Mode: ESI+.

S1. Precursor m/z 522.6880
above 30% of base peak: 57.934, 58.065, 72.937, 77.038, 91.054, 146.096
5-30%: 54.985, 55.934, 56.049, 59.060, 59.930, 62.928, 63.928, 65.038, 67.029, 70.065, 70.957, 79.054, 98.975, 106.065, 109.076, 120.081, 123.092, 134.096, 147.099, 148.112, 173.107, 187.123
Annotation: By mass alone: 173.107 C11H13N2+, 148.112 C10H14N+, 134.096 C9H12N+, 123.092 C7H11N2+, 120.081 C8H10N+, 109.076 C6H9N2+, 106.065 C7H8N+, 91.054 C7H7+, 77.038 C6H5+, 70.065 C4H8N+, 65.038 C5H5+, 59.060 C2H7N2+, 58.065 C3H8N+. Commonly read as 91.054 (benzyl or tropylium), 70.065 (proline immonium), though other structures fit. RT = 1334 s

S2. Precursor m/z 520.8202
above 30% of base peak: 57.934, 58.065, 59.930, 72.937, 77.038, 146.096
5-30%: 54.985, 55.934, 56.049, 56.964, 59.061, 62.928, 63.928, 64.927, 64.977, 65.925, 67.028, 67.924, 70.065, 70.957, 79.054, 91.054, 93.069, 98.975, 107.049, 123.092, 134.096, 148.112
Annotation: By mass alone: 148.112 C10H14N+, 134.096 C9H12N+, 123.092 C7H11N2+, 107.049 C7H7O+, 91.054 C7H7+, 79.054 C6H7+, 77.038 C6H5+, 70.065 C4H8N+, 59.061 C2H7N2+, 58.065 C3H8N+. Commonly read as 91.054 (benzyl or tropylium), though other structures fit. RT = 1340 s

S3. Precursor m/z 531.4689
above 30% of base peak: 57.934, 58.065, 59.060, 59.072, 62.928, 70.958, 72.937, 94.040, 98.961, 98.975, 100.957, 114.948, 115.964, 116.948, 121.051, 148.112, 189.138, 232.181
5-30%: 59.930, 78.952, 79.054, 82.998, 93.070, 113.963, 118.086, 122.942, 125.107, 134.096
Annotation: By mass alone: 148.112 C10H14N+, 125.107 C7H13N2+, 118.086 C5H12NO2+, 93.070 C7H9+, 59.060 C2H7N2+, 58.065 C3H8N+. RT = 1343 s

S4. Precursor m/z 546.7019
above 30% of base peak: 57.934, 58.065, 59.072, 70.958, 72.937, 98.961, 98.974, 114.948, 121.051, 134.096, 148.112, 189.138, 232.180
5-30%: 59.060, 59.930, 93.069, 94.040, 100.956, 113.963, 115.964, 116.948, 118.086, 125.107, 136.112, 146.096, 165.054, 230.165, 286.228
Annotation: By mass alone: 136.112 C9H14N+, 125.107 C7H13N2+, 94.040 C4H4N3+, 93.069 C7H9+, 59.060 C2H7N2+, 58.065 C3H8N+. RT = 1335 s

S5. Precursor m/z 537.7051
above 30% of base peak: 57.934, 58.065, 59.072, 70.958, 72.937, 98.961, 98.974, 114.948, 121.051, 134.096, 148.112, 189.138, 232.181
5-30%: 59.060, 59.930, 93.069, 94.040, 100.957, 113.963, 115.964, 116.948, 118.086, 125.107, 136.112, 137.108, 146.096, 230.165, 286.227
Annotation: By mass alone: 148.112 C10H14N+, 137.108 C8H13N2+, 136.112 C9H14N+, 125.107 C7H13N2+, 94.040 C4H4N3+, 59.060 C2H7N2+, 58.065 C3H8N+. RT = 1334 s

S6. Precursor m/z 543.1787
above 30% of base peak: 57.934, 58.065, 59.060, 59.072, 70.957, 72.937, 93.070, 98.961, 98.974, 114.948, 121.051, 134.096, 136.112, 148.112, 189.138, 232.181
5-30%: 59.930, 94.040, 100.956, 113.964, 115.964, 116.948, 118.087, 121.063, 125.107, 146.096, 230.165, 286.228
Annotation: By mass alone: 148.112 C10H14N+, 136.112 C9H14N+, 134.096 C9H12N+, 125.107 C7H13N2+, 118.087 C5H12NO2+, 94.040 C4H4N3+, 93.070 C7H9+, 59.060 C2H7N2+, 58.065 C3H8N+. RT = 1336 s

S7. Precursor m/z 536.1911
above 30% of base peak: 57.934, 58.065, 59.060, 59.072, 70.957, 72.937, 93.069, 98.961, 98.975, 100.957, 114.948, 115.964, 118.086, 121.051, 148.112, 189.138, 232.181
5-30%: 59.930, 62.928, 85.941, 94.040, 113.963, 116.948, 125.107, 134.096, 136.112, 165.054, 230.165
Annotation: By mass alone: 148.112 C10H14N+, 136.112 C9H14N+, 134.096 C9H12N+, 125.107 C7H13N2+, 118.086 C5H12NO2+, 94.040 C4H4N3+, 93.069 C7H9+, 59.060 C2H7N2+, 58.065 C3H8N+. RT = 1341 s

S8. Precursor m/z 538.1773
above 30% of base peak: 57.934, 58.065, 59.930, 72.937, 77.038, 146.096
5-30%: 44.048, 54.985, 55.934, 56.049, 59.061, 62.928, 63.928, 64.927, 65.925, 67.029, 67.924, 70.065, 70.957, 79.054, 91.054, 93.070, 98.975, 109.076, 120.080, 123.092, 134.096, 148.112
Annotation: By mass alone: 134.096 C9H12N+, 123.092 C7H11N2+, 120.080 C8H10N+, 109.076 C6H9N2+, 93.070 C7H9+, 91.054 C7H7+, 77.038 C6H5+, 70.065 C4H8N+, 59.061 C2H7N2+, 58.065 C3H8N+. Commonly read as 91.054 (benzyl or tropylium), though other structures fit. RT = 1339 s

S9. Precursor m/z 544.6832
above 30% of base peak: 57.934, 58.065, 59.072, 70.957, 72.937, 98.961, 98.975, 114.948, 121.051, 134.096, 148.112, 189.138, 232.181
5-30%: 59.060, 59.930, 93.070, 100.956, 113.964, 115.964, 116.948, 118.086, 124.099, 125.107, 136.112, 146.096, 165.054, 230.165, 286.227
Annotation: By mass alone: 148.112 C10H14N+, 136.112 C9H14N+, 125.107 C7H13N2+, 118.086 C5H12NO2+, 93.070 C7H9+, 59.060 C2H7N2+, 58.065 C3H8N+. RT = 1336 s

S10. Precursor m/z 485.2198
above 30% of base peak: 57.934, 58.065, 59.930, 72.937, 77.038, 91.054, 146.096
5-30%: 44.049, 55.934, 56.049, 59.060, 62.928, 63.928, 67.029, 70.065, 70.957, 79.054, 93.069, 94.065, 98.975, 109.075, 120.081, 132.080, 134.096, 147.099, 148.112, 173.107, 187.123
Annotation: By mass alone: 148.112 C10H14N+, 120.081 C8H10N+, 94.065 C6H8N+, 91.054 C7H7+, 77.038 C6H5+, 70.065 C4H8N+, 59.060 C2H7N2+, 58.065 C3H8N+. Commonly read as 91.054 (benzyl or tropylium), 70.065 (proline immonium), though other structures fit. RT = 1335 s

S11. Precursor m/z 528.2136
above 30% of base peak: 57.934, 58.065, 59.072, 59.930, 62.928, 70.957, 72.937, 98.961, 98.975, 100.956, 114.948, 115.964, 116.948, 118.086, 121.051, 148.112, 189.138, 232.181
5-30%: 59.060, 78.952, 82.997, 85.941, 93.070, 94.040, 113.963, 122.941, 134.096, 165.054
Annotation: By mass alone: 148.112 C10H14N+, 118.086 C5H12NO2+, 94.040 C4H4N3+, 93.070 C7H9+, 59.060 C2H7N2+, 58.065 C3H8N+. RT = 1343 s

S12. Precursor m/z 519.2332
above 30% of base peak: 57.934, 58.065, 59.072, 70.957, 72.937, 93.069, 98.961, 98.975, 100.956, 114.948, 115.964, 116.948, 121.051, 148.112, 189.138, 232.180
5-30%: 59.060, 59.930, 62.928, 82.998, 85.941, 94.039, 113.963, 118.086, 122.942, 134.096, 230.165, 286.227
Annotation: By mass alone: 148.112 C10H14N+, 134.096 C9H12N+, 118.086 C5H12NO2+, 59.060 C2H7N2+, 58.065 C3H8N+. RT = 1342 s

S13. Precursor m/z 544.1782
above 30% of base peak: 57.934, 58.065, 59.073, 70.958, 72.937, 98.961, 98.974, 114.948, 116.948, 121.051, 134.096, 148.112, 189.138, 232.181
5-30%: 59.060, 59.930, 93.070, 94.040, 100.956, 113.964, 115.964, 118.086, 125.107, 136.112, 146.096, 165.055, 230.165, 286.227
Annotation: By mass alone: 148.112 C10H14N+, 136.112 C9H14N+, 134.096 C9H12N+, 125.107 C7H13N2+, 94.040 C4H4N3+, 93.070 C7H9+, 59.060 C2H7N2+, 58.065 C3H8N+. RT = 1338 s

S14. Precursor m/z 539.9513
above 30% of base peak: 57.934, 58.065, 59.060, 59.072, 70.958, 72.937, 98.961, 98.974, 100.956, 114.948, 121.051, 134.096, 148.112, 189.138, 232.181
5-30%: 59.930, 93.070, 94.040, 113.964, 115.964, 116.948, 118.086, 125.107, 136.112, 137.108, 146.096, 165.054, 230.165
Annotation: By mass alone: 148.112 C10H14N+, 137.108 C8H13N2+, 136.112 C9H14N+, 134.096 C9H12N+, 125.107 C7H13N2+, 118.086 C5H12NO2+, 94.040 C4H4N3+, 93.070 C7H9+, 59.060 C2H7N2+, 58.065 C3H8N+. RT = 1337 s

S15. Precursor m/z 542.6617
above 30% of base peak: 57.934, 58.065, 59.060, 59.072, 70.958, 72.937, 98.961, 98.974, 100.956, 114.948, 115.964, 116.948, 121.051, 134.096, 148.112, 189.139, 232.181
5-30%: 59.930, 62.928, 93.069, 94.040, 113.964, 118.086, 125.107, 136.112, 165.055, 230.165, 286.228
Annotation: By mass alone: 148.112 C10H14N+, 136.112 C9H14N+, 134.096 C9H12N+, 125.107 C7H13N2+, 118.086 C5H12NO2+, 59.060 C2H7N2+, 58.065 C3H8N+. RT = 1340 s

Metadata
Organism listed for the study: Water
Method: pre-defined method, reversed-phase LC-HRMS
Material: drinking water passive sampler extract
